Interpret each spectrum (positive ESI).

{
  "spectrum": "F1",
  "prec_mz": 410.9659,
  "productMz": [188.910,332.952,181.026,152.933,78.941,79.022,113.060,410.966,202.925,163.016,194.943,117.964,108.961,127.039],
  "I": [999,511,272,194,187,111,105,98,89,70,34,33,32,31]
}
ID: Likely inorganic or metal-containing ion. Retention time: 6.9 min.

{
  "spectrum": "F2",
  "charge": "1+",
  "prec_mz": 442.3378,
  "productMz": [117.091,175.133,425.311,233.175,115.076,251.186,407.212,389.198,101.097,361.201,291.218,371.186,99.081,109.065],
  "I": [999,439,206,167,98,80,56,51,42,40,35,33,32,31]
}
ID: Precursor loses NH3 to 425.311. [M+NH4]+ of C21H44O8, probably PPG (7), CC(O)COC(C)COC(C)COC(C)COC(C)COC(C)COC(C)CO. Class: Organooxygen compounds. Retention time: 7.0 min.
Chance of each structure for C21H44O8 [M+NH4]+: 74% PPG (7), CC(O)COC(C)COC(C)COC(C)COC(C)COC(C)COC(C)CO; 4% CC(O)COCC(C)OCC(C)OCC(C)OCC(C)OCC(C)OCC(C)O; 22% not listed

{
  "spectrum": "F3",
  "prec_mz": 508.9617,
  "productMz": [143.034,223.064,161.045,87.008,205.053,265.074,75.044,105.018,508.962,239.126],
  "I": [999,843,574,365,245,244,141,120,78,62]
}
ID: Fragments with one fitting formula: 161.045 C6H9O5+, 143.034 C6H7O4+, 87.008 C3H3O3+. Retention time: 7.0 min.

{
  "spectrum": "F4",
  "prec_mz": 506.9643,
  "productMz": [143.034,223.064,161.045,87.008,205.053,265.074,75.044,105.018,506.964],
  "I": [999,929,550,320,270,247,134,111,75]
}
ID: Fragments with one fitting formula: 161.045 C6H9O5+, 143.034 C6H7O4+, 87.008 C3H3O3+. Retention time: 7.0 min.

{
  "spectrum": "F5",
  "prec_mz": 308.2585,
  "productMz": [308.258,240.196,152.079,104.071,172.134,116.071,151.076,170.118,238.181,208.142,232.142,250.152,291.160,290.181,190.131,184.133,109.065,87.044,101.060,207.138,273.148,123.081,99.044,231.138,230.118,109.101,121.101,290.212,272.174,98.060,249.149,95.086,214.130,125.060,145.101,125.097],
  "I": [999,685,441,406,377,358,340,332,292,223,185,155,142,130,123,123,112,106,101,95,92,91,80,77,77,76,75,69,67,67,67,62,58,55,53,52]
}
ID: Precursor loses C5H8 to 240.196. Tentative composition C19H34NO2+. Retention time: 7.1 min.

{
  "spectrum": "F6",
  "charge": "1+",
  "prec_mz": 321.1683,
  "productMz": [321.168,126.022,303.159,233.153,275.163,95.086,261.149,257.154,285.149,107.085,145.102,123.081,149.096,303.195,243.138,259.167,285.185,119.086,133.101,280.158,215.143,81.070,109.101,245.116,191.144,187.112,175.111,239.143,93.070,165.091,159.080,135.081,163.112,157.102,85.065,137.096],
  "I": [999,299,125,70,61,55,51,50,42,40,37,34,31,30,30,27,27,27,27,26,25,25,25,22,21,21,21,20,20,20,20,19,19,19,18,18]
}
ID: Precursor loses H2O to 303.159, CH2O2 to 275.163. Fragments with one fitting formula: 145.102 C11H13+, 107.085 C8H11+, 95.086 C7H11+. Retention time: 7.1 min.

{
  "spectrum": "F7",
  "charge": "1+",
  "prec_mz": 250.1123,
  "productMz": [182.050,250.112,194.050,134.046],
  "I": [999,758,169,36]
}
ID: Precursor loses C4H8 to 194.050, C5H8 to 182.050. Tentatively N-(3-methylbut-2-enyl)-2-methylsulfanyl-7H-purin-6-amine, CSc1nc(NCC=C(C)C)c2[nH]cnc2n1 (C11H15N5S, [M+H]+). Retention time: 7.2 min.
Chance of each structure for C11H15N5S [M+H]+: 61% N-(3-methylbut-2-enyl)-2-methylsulfanyl-7H-purin-6-amine, CSc1nc(NCC=C(C)C)c2[nH]cnc2n1; 39% not listed

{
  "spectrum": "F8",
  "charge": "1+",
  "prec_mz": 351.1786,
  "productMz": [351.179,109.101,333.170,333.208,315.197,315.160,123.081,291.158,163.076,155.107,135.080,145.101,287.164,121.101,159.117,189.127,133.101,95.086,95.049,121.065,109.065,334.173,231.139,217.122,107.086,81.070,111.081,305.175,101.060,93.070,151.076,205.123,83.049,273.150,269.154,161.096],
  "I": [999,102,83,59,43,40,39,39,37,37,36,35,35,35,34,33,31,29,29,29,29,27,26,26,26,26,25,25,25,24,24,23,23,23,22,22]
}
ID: Precursor loses C2H4O2 to 291.158. Fragments with one fitting formula: 155.107 C9H15O2+, 123.081 C8H11O+, 109.101 C8H13+. Retention time: 7.3 min.

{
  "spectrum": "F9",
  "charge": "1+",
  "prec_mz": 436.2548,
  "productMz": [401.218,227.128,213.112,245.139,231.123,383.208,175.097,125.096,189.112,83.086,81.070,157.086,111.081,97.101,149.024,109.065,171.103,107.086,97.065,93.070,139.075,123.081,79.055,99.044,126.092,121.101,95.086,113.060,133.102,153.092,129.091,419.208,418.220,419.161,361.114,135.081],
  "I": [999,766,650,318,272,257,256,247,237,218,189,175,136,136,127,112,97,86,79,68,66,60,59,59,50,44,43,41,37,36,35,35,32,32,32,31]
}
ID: Precursor loses H2O + NH3 to 401.218. Tentative composition C20H38NO9+. Retention time: 7.5 min.

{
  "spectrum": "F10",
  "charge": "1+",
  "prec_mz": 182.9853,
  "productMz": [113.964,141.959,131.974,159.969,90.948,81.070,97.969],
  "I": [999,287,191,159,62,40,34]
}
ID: Likely inorganic or metal-containing ion. Retention time: 7.5 min.

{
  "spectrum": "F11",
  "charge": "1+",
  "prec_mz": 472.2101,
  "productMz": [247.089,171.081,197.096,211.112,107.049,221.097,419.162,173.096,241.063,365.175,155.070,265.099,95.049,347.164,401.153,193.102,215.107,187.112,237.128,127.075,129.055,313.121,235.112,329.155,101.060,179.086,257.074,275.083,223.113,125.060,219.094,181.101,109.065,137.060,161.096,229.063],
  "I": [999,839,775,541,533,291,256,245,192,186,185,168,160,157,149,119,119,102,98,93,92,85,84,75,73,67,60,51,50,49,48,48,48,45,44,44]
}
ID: Tentative composition C23H35ClNO7+. Retention time: 7.7 min.

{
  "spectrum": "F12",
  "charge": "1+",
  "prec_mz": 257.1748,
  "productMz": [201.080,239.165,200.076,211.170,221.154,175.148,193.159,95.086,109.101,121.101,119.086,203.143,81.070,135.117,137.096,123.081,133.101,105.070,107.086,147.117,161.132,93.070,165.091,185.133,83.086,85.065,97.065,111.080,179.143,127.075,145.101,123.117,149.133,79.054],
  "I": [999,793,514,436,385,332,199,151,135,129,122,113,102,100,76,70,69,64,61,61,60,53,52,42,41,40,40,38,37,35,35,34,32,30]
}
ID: Precursor loses H2O to 239.165, 2 H2O to 221.154, CH2O2 to 211.170, CH2O2 + H2O to 193.159. Ion C14H25O4+, likely [M+H]+ of C14H24O4; structure open. Retention time: 7.7 min.

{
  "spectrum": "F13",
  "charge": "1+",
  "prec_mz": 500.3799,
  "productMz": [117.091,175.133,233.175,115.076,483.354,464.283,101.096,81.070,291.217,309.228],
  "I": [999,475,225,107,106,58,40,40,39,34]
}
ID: Precursor loses NH3 to 483.354. [M+NH4]+ of C24H50O9, probably PPG (8), CC(O)COC(C)COC(C)COC(C)COC(C)COC(C)COC(C)COC(C)CO. Class: Organooxygen compounds. Retention time: 7.8 min.
Chance of each structure for C24H50O9 [M+NH4]+: 76% PPG (8), CC(O)COC(C)COC(C)COC(C)COC(C)COC(C)COC(C)COC(C)CO; 5% OCCCOCCCOCCCOCCCOCCCOCCCOCCCOCCCO; 4% CC(O)COC(C)COC(C)COC(C)COCC(C)OCC(C)OCC(C)OCC(C)O; 15% not listed

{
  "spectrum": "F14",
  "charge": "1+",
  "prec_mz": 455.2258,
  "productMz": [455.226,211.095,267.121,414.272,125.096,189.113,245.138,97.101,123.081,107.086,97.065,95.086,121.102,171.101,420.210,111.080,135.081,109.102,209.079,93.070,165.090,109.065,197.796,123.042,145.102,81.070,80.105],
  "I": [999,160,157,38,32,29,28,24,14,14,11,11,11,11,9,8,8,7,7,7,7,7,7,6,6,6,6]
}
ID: Tentative composition C21H36NaO9+. Retention time: 7.8 min.

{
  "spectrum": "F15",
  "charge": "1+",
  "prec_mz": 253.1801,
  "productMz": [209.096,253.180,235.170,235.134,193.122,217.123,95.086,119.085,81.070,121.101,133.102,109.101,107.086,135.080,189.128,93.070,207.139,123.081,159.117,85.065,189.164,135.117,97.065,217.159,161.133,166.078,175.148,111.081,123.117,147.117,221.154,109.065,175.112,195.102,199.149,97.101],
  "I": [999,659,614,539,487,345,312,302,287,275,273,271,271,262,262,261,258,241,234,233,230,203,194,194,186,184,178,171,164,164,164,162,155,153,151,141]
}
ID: Precursor loses H2O to 235.170, 2 H2O to 217.159, C2H6O to 207.139, CH2O2 + H2O to 189.164. Composition C15H25O3+; not identified further. Retention time: 7.9 min.

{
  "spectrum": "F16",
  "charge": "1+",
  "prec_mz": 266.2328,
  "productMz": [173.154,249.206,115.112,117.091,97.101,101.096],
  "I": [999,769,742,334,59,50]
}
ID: Precursor loses NH3 to 249.206. [M+NH4]+ of C13H28O4, probably Tri(propylene glycol) butyl ether, CCCCOCC(C)OCC(C)OCC(C)O. Class: Organooxygen compounds. Retention time: 8.0 min.
Chance of each structure for C13H28O4 [M+NH4]+: 71% Tri(propylene glycol) butyl ether, CCCCOCC(C)OCC(C)OCC(C)O; 8% 3-[3-(3-butoxypropoxy)propoxy]propan-1-ol, CCCCOCCCOCCCOCCCO; 21% not listed

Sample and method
Source given for the study: environmental samples
Mass spectrometer: Q Exactive
Study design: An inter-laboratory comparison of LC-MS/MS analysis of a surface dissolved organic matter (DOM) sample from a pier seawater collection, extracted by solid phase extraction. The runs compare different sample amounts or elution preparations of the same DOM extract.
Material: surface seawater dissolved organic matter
Setting: pier surface seawater
Extract: solid phase extraction (PPL)
Data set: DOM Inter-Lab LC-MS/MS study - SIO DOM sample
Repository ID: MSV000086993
